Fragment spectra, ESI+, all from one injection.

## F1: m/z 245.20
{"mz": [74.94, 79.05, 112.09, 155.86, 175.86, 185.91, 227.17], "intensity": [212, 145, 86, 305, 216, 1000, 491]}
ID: Likely inorganic or metal-containing ion. This scan alone may not settle the call. tR 19.2 min.

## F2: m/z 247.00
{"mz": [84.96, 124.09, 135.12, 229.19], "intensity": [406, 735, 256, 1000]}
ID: Likely inorganic or metal-containing ion. This scan alone may not settle the call. tR 19.2 min.

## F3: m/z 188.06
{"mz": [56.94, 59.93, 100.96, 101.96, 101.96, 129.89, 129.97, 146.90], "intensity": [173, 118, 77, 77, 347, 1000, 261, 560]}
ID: Likely inorganic or metal-containing ion. This scan alone may not settle the call. tR 19.2 min.

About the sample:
Mass spectrometer: ABI Sciex 5600 TripleTOF
Study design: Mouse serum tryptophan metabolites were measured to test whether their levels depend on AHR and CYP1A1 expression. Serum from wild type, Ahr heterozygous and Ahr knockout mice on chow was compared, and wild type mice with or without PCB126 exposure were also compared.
Run type: standard
Run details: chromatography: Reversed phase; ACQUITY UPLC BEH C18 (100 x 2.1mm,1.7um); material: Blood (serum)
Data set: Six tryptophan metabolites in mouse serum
